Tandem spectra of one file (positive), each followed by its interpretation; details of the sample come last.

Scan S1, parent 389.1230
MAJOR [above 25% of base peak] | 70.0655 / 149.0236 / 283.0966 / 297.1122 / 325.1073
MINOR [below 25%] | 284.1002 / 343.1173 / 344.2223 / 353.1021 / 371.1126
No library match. Ranked ion formulas (unconfirmed): C12H25N2O10S+ (score 0.10, explains 86%). Mass differences fit H2O to 371.1126, 2 H2O to 353.1021, CH2O2 to 343.1173, CH2O2 + H2O to 325.1073. Small ions: 70.0655 C4H8N+. Possible markers: 70.0655 (proline immonium). RT 182 s.

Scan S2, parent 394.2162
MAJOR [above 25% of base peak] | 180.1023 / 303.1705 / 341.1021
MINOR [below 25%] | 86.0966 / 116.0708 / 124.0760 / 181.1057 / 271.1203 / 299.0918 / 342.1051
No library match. Ranked ion formulas (unconfirmed): C20H32N3O3S+ (score 0.21, explains 65%). Small ions: 124.0760 C7H10NO+, 116.0708 C5H10NO2+, 86.0966 C5H12N+. RT 183 s.

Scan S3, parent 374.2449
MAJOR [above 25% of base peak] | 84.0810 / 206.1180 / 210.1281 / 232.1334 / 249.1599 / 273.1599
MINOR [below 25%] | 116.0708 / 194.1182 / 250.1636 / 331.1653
Ion C21H32N3O3+, likely [M+H]+ of C21H31N3O3; structure open. This scan alone may not settle the call. RT 185 s.
Peak assignments: 84.0810 C5H10N+; 116.0708 C5H10NO2+; 194.1182 C11H16NO2+; 206.1180 C12H16NO2+; 210.1281 C15H16N+; 232.1334 C14H18NO2+; 249.1599 C14H21N2O2+; 273.1599 C16H21N2O2+
Structure candidates for C21H31N3O3 [M+H]+, most likely first: CC(C)(C)c1cc(CNC(Cc2cnc[nH]2)C(=O)O)cc(C(C)(C)C)c1O (in silico), p=16%; not listed, p=84%

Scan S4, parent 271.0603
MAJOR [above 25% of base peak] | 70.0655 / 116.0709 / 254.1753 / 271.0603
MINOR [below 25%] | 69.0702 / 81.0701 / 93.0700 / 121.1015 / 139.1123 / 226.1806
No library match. No formula scored well. Small ions: 116.0709 C5H10NO2+, 70.0655 C4H8N+, 69.0702 C5H9+. Possible markers: 70.0655 (proline immonium). RT 185 s.

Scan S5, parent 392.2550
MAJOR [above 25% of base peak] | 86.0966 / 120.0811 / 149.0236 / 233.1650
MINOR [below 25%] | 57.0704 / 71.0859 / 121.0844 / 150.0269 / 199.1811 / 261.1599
Tentatively Leu-Phe-Ile, CCC(C)C(NC(=O)C(Cc1ccccc1)NC(=O)C(N)CC(C)C)C(=O)O or a related isomer (C21H33N3O4, [M+H]+). RT 187 s.
Peak assignments: 57.0704 C4H9+; 71.0859 C5H11+; 86.0966 C5H12N+; 120.0811 C8H10N+; 149.0236 C8H5O3+; 199.1811 C11H23N2O+; 233.1650 C14H21N2O+; 261.1599 C15H21N2O2+
Structure candidates for C21H33N3O4 [M+H]+, most likely first: Ile-Phe-Ile, CCC(C)C(N)C(=O)NC(Cc1ccccc1)C(=O)NC(C(=O)O)C(C)CC, p=9%; Leu-Phe-Ile, CCC(C)C(NC(=O)C(Cc1ccccc1)NC(=O)C(N)CC(C)C)C(=O)O, p=7%; Leu-Phe-Leu, CC(C)CC(N)C(=O)NC(Cc1ccccc1)C(=O)NC(CC(C)C)C(=O)O, p=5%; Ile-Phe-Leu, CCC(C)C(N)C(=O)NC(Cc1ccccc1)C(=O)NC(CC(C)C)C(=O)O, p=3%; not listed, p=76%

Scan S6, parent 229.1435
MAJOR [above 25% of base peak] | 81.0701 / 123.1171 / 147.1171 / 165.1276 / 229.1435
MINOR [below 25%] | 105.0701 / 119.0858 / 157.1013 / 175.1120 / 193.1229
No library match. No formula scored well. Mass differences fit 2 H2O to 193.1229, 3 H2O to 175.1120, CH2O2 + H2O to 165.1276. Small ions: 165.1276 C11H17O+, 123.1171 C9H15+, 81.0701 C6H9+. RT 187 s.

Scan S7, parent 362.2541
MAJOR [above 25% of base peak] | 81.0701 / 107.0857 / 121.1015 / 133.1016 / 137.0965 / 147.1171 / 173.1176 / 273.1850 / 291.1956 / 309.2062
Tentatively delta14-9-PhytoF, CCC(O)C=CC(O)C1CC(O)C(CCCCCCCC(=O)O)O1 or a related isomer (C18H32O6, [M+NH4]+). RT 187 s.
Peak assignments: 81.0701 C6H9+; 107.0857 C8H11+; 121.1015 C9H13+; 133.1016 C10H13+; 137.0965 C9H13O+; 147.1171 C11H15+; 173.1176 C9H17O3+; 273.1850 C18H25O2+ (H11NO4 lost); 291.1956 C18H27O3+ (H9NO3 lost); 309.2062 C18H29O4+ (2 H2O + NH3 lost)
Structure candidates for C18H32O6 [M+NH4]+, most likely first: delta14-10-PhytoF, CCC(O)C=CC1OC(C(O)CCCCCCCC(=O)O)CC1O, p=13%; delta14-9-PhytoF, CCC(O)C=CC(O)C1CC(O)C(CCCCCCCC(=O)O)O1, p=9%; delta10-13-PhytoF, CCC1OC(C(O)C=CC(O)CCCCCCCC(=O)O)CC1O, p=4%; FA 18:2+4O, CCC(O)C1CC(O)C(C=CC(O)CCCCCCCC(=O)O)O1, p=4%; not listed, p=70%

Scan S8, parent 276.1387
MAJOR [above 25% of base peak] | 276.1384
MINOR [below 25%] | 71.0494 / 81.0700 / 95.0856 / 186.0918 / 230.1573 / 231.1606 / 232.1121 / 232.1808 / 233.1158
Ion formula probably C19H18NO+. RT 188 s.
Peak assignments: 71.0494 C4H7O+; 81.0700 C6H9+; 95.0856 C7H11+; 186.0918 C12H12NO+ (C7H6 lost); 232.1121 C17H14N+ (C2H4O lost); 276.1384 precursor

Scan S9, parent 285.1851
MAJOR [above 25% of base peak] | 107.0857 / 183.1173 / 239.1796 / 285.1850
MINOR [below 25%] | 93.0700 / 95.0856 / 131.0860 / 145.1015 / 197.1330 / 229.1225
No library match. No formula scored well. Mass differences fit CH2O2 to 239.1796, C4H8 to 229.1225. Small ions: 145.1015 C11H13+, 131.0860 C10H11+, 107.0857 C8H11+, 95.0856 C7H11+, 93.0700 C7H9+. RT 188 s.

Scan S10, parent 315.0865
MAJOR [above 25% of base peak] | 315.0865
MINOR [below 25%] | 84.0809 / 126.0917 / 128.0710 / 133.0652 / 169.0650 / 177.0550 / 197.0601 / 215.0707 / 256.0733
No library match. No formula scored well. Small ions: 128.0710 C6H10NO2+, 126.0917 C7H12NO+, 84.0809 C5H10N+. Possible markers: 84.0809 (lysine or pipecolate immonium). RT 189 s.

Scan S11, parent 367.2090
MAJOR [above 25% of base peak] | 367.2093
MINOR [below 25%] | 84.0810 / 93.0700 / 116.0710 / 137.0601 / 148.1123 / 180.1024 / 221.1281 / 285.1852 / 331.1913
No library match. No formula scored well. Small ions: 148.1123 C10H14N+, 137.0601 C8H9O2+, 116.0710 C5H10NO2+, 93.0700 C7H9+, 84.0810 C5H10N+. Possible markers: 84.0810 (lysine or pipecolate immonium). RT 189 s.

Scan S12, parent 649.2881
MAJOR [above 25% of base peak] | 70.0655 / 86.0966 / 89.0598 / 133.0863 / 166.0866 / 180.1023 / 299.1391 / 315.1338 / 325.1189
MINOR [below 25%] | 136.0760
Ion C34H41N4O9+, likely [M+H]+ of C34H40N4O9; structure open. Likely class: Tetrapyrroles and derivatives. RT 190 s.
Peak assignments: 70.0655 C4H8N+; 86.0966 C5H12N+; 136.0760 C8H10NO+; 166.0866 C9H12NO2+; 180.1023 C10H14NO2+; 299.1391 C17H19N2O3+; 315.1338 C17H19N2O4+; 325.1189 C18H17N2O4+
Structure candidates for C34H40N4O9 [M+H]+, most likely first: CC1=C(CCO)C(=O)NC1Cc1[nH]c(C2c3[nH]c(Cc4[nH]c(C=O)c(C)c4CCO)c(C)c3C(=O)C2C(=O)O)c(CCC(=O)O)c1C (in silico), p=17%; not listed, p=83%

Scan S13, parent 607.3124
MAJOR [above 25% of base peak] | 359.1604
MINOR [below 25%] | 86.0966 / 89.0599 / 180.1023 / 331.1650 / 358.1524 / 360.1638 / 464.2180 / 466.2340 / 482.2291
Ion C33H43N4O7+, likely [M+H]+ of C33H42N4O7; structure open. RT 191 s.
Peak assignments: 86.0966 C5H12N+; 180.1023 C10H14NO2+; 331.1650 C18H23N2O4+; 358.1524 C19H22N2O5+•; 359.1604 C19H23N2O5+; 464.2180 C26H30N3O5+; 466.2340 C26H32N3O5+; 482.2291 C26H32N3O6+

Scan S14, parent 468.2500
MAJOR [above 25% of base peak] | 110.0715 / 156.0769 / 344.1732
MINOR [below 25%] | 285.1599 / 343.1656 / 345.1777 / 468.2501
Ion formula probably C26H34N3O5+. This scan alone may not settle the call. RT 192 s.
Peak assignments: 110.0715 C5H8N3+; 156.0769 C6H10N3O2+; 285.1599 C17H21N2O2+; 343.1656 C19H23N2O4+; 344.1732 C19H24N2O4+•; 468.2501 precursor

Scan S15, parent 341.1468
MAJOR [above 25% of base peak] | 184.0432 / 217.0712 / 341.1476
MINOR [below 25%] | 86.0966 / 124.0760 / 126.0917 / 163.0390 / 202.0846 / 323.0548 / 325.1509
Ion formula probably C17H22N2NaO4+. This scan alone may not settle the call. RT 193 s.
Peak assignments: 86.0966 C5H12N+; 124.0760 C7H10NO+; 126.0917 C7H12NO+; 163.0390 C9H7O3+; 202.0846 C10H13NNaO2+; 217.0712 C10H12NNaO3+•; 341.1476 precursor

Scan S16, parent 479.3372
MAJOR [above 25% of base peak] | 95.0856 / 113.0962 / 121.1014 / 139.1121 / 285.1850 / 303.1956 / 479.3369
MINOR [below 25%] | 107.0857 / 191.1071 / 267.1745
Ion C28H47O6+, likely [M+H]+ of C28H46O6; structure open. RT 194 s.
Peak assignments: 95.0856 C7H11+; 107.0857 C8H11+; 113.0962 C7H13O+; 121.1014 C9H13+; 139.1121 C9H15O+; 191.1071 C12H15O2+; 303.1956 C19H27O3+; 479.3369 precursor
Structure candidates for C28H46O6 [M+H]+, most likely first: CC(C)(O)CCCC(O)C(C)(O)C1CCC2C3=CC(=O)C4CC(O)C(O)CC4(C)C3CCC21C (in silico), p=7%; CC(C)C(C)CC(O)C(C)(O)C1CCC2(O)C3=CC(=O)C4CC(O)C(O)CC4(C)C3CCC12C, p=4%; CC(C)(C)CCC(O)C(C)(O)C1CCC2(O)C3=CC(=O)C4CC(O)C(O)CC4(C)C3CCC12C, p=3%; not listed, p=86%

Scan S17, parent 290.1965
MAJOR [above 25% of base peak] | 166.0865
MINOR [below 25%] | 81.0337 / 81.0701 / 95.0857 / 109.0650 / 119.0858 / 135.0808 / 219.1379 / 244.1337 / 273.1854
Ion formula probably C14H28NO5+. This ion alone may not settle the call. RT 195 s.
Peak assignments: 81.0337 C5H5O+; 81.0701 C6H9+; 95.0857 C7H11+; 109.0650 C7H9O+; 119.0858 C9H11+; 135.0808 C9H11O+; 219.1379 C14H19O2+ (H9NO3 lost)

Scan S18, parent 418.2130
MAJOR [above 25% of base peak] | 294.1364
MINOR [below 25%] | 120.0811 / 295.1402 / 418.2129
Ion formula probably C20H33N3NaO3S+. This ion alone may not settle the call. RT 195 s.

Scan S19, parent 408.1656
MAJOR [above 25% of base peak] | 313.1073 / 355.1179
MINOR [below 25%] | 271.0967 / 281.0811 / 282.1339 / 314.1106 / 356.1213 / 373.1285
[M+NH4]+ of C20H22O8; best candidate, uncertain: COc1cc(CCC(=O)O)cc(-c2cc(CCC(=O)O)cc(OC)c2O)c1O. RT 196 s.
Peak assignments: 271.0967 C16H15O4+; 281.0811 C17H13O4+; 282.1339 C14H20NO5+; 313.1073 C18H17O5+ (C2H9NO3 lost); 355.1179 C20H19O6+ (2 H2O + NH3 lost); 373.1285 C20H21O7+ (H2O + NH3 lost)
Structure candidates for C20H22O8 [M+NH4]+, most likely first: COc1cc(CCC(=O)O)cc(-c2cc(CCC(=O)O)cc(OC)c2O)c1O, p=64%; not listed, p=36%

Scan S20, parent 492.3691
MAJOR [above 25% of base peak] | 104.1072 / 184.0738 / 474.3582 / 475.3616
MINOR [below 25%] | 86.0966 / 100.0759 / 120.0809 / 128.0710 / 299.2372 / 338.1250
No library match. No formula scored well. Mass differences fit H2O to 474.3582. Small ions: 128.0710 C6H10NO2+, 120.0809 C8H10N+, 104.1072 C5H14NO+, 100.0759 C5H10NO+, 86.0966 C5H12N+. Possible markers: 104.1072 (choline). RT 196 s.

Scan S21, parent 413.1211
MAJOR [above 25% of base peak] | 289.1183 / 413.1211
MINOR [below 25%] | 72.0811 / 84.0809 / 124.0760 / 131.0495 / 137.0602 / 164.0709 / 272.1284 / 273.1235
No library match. No formula scored well. Small ions: 137.0602 C8H9O2+, 124.0760 C7H10NO+, 84.0809 C5H10N+, 72.0811 C4H10N+. Possible markers: 84.0809 (lysine or pipecolate immonium). RT 197 s.

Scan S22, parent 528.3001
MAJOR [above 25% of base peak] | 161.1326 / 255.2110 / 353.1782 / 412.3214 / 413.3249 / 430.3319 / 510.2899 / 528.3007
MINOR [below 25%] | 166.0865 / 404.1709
Ion C27H46NO7S+, likely [M+H]+ of C27H45NO7S; structure open. This scan alone may not settle the call. RT 198 s.
Peak assignments: 161.1326 C12H17+; 166.0865 C9H12NO2+; 255.2110 C19H27+; 353.1782 C19H29O4S+; 430.3319 C27H44NO3+ (H2O4S lost); 510.2899 C27H44NO6S+ (H2O lost); 528.3007 precursor

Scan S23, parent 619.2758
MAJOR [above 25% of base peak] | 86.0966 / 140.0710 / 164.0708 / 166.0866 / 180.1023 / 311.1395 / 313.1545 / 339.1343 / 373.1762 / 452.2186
Ion C33H39N4O8+, likely [M+H]+ of C33H38N4O8; structure open. RT 199 s.
Peak assignments: 86.0966 C5H12N+; 140.0710 C7H10NO2+; 164.0708 C9H10NO2+; 166.0866 C9H12NO2+; 180.1023 C10H14NO2+; 311.1395 C18H19N2O3+; 313.1545 C18H21N2O3+; 339.1343 C19H19N2O4+; 373.1762 C20H25N2O5+; 452.2186 C25H30N3O5+
Structure candidates for C33H38N4O8 [M+H]+, most likely first: C=CC1=C(C)C(Cc2[nH]c(C3c4[nH]c(CC5NC(=O)C(C)=C5CCO)c(C)c4C(=O)C3C(=O)O)c(CCC(=O)O)c2C)NC1=O (in silico), p=12%; not listed, p=88%

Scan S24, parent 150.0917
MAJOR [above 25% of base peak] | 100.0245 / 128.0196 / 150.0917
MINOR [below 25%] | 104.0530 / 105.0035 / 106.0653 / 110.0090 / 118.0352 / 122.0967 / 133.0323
The ion is C9H12NO+. May be an in-source fragment. Some main peaks are unassigned, so the spectrum may be mixed. RT 199 s.

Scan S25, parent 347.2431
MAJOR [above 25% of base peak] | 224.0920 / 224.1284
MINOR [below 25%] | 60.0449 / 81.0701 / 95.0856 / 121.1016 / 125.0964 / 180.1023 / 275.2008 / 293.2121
Ion C18H35O6+, likely [M+H]+ of C18H34O6; structure open. Some main peaks are unassigned, so the spectrum may be mixed. RT 200 s.

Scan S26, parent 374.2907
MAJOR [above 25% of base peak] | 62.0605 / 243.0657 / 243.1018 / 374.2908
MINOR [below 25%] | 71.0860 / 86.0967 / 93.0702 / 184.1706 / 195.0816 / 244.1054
Ion formula probably C20H40NO5+. RT 200 s.
Peak assignments: 62.0605 C2H8NO+; 71.0860 C5H11+; 86.0967 C5H12N+; 93.0702 C7H9+; 184.1706 C11H22NO+; 374.2908 precursor
Structure candidates for C20H36O5 [M+NH4]+, most likely first: PGF1alpha (LMFA03010137), CCCCCC(O)C=CC1C(O)CC(O)C1CCCCCCC(=O)O, p=11%; 13,14-dihydro Prostaglandin E1, CCCCCC(O)CCC1C(O)CC(=O)C1CCCCCCC(=O)O, p=4%; not listed, p=85%

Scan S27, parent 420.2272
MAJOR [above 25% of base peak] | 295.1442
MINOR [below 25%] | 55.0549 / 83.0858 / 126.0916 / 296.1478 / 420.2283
Ion formula probably C25H30N3O3+. RT 201 s.
Peak assignments: 55.0549 C4H7+; 83.0858 C6H11+; 126.0916 C7H12NO+; 295.1442 C18H19N2O2+; 420.2283 precursor

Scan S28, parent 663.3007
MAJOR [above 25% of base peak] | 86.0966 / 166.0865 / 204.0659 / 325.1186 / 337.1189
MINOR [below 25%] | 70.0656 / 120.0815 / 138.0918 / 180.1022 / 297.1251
Ion C35H43N4O9+, likely [M+H]+ of C35H42N4O9; structure open. RT 202 s.
Peak assignments: 70.0656 C4H8N+; 86.0966 C5H12N+; 120.0815 C8H10N+; 138.0918 C8H12NO+; 166.0865 C9H12NO2+; 180.1022 C10H14NO2+; 204.0659 C11H10NO3+; 325.1186 C18H17N2O4+; 337.1189 C19H17N2O4+
Structure candidates for C35H42N4O9 [M+H]+, most likely first: COC(=O)C1C(=O)c2c([nH]c(Cc3[nH]c(C=O)c(C)c3CCO)c2C)C1c1[nH]c(CC2NC(=O)C(CCO)=C2C)c(C)c1CCC(=O)O (in silico), p=13%; CC(=O)CCc1c(C2c3[nH]c(Cc4[nH]c(C=O)c(C)c4CCO)c(C)c3C(=O)C2C(=O)O)[nH]c(CC2NC(=O)C(C(O)CO)=C2C)c1C, p=3%; not listed, p=84%

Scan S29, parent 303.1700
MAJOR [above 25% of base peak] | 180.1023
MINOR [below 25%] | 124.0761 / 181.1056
Ion formula probably C17H23N2O3+. RT 203 s.
Peak assignments: 124.0761 C7H10NO+; 180.1023 C10H14NO2+

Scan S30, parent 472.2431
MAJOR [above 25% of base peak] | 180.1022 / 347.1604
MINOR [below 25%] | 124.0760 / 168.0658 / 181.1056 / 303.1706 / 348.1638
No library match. No formula scored well. Small ions: 168.0658 C8H10NO3+, 124.0760 C7H10NO+. RT 203 s.

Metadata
Sample origin: Homo sapiens
MS platform: Q Exactive
Preparation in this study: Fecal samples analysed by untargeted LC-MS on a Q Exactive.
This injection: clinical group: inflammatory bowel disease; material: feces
Data set: IBD Stool Samples Metabolomics
